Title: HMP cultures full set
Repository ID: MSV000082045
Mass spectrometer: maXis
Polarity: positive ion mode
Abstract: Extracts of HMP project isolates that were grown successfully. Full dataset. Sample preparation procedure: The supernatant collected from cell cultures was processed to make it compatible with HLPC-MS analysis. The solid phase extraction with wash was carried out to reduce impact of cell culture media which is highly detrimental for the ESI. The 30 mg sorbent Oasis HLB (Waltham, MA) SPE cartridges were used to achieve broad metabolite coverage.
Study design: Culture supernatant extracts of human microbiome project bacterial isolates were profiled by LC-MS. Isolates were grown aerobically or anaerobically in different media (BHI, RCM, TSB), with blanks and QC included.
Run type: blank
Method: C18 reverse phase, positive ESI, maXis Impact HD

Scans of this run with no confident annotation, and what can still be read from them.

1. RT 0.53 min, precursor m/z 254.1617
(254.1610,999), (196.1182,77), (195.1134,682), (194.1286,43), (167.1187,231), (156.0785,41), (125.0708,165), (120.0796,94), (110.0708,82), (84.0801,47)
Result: [M+H]+ of C11H19N5O2; a weak lead is Verpacamide A, NC(N)=NCCCC1NC(=O)C2CCCN2C1=O or something close to it. Class: Carboxylic acids and derivatives.
Peak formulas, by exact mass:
254.1610 precursor
195.1134 C10H15N2O2+ loss of CH5N3
194.1286 C10H16N3O+ loss of CH4N2O
125.0708 C6H9N2O+
110.0708 C5H8N3+
84.0801 C5H10N+
Possible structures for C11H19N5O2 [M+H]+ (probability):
64% Verpacamide A, NC(N)=NCCCC1NC(=O)C2CCCN2C1=O
36% something else

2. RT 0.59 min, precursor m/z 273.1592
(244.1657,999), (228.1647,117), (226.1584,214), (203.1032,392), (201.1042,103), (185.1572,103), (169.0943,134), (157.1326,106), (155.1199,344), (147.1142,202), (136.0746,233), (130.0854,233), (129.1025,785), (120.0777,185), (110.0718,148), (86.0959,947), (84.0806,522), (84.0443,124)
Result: Best ion formula, uncertain: C16H21N2O2+.

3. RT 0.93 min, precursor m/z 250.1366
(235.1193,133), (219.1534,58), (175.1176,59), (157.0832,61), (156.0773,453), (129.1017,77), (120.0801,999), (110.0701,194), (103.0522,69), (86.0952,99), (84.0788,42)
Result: Small ions: 110.0701 C5H8N3+.

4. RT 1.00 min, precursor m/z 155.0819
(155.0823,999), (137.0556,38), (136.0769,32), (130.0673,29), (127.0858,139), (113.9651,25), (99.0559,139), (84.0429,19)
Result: The ion is C7H11N2O2+. This scan alone may not settle the call.
Peak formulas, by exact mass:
155.0823 precursor
127.0858 C6H11N2O+ loss of CO
99.0559 C4H7N2O+ loss of C3H4O

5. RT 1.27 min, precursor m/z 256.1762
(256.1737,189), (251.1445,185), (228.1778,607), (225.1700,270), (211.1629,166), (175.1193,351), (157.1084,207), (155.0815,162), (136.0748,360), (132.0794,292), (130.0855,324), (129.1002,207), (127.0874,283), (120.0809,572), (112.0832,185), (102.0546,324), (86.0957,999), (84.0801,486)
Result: Small ions: 86.0957 C5H12N+, 84.0801 C5H10N+.

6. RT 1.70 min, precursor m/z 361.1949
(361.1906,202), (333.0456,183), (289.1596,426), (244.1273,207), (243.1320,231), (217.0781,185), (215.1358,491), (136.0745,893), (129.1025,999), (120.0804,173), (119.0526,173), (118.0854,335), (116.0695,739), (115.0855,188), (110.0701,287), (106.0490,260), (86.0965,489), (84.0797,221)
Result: Precursor loses C6H10O4 to 215.1358. Small ions: 129.1025 C6H13N2O+, 118.0854 C5H12NO2+, 116.0695 C5H10NO2+, 115.0855 C5H11N2O+, 106.0490 C3H8NO3+, 86.0965 C5H12N+, 84.0797 C5H10N+.

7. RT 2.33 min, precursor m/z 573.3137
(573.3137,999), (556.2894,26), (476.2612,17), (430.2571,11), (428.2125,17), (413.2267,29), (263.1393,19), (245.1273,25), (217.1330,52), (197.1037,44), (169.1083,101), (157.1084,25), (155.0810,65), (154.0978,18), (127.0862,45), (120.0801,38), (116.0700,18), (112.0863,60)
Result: [M+H]+ of C27H40N8O6; a weak lead is NC(N)=NCCCC(N)C(=O)NCC(=O)N1CCCC1C(=O)NC(Cc1ccccc1)C(=O)N1CCCC1C(=O)O or something close to it. Class: Polypeptides.
Peak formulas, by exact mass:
573.3137 precursor
556.2894 C27H38N7O6+ loss of NH3
476.2612 C22H34N7O5+ loss of C5H7NO
428.2125 C16H28N8O6+•
263.1393 C14H19N2O3+
245.1273 C14H17N2O2+
217.1330 C13H17N2O+
197.1037 C8H13N4O2+
169.1083 C7H13N4O+
157.1084 C6H13N4O+
155.0810 C7H11N2O2+
154.0978 C7H12N3O+
127.0862 C6H11N2O+
116.0700 C5H10NO2+
112.0863 C5H10N3+
Possible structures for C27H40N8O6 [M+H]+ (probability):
10% NC(N)=NCCCC(N)C(=O)NCC(=O)N1CCCC1C(=O)NC(Cc1ccccc1)C(=O)N1CCCC1C(=O)O
90% something else

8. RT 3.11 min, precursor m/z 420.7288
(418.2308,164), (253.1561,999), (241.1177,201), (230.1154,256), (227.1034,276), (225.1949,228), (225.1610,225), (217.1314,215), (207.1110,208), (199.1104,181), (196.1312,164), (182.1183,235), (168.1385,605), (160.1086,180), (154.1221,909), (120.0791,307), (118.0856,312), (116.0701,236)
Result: Small ions: 168.1385 C10H18NO+, 118.0856 C5H12NO2+, 116.0701 C5H10NO2+.

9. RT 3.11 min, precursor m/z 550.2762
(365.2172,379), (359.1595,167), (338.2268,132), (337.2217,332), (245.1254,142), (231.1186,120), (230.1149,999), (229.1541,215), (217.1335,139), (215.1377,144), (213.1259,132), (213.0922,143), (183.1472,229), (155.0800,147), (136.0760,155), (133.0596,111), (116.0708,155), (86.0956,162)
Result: Small ions: 136.0760 C8H10NO+, 116.0708 C5H10NO2+, 86.0956 C5H12N+.

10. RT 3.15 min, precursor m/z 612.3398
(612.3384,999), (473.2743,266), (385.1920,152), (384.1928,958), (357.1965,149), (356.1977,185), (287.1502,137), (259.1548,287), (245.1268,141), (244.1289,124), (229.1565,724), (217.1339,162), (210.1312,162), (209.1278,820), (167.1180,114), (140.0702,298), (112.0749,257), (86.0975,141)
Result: Small ions: 167.1180 C9H15N2O+. Ranked ion formulas (unconfirmed): C32H46N5O7+ 0.11.

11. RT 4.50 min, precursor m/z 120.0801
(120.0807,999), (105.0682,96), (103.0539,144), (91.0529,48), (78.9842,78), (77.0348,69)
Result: Best ion formula, uncertain: C8H10N+. This scan alone may not settle the call.

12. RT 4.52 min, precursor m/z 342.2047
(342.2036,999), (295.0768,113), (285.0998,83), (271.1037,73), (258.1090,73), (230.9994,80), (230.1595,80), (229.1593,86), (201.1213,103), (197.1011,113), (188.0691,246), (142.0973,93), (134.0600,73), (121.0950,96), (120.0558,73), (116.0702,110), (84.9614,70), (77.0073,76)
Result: The ion is C19H29NNaO3+. This ion alone may not settle the call.
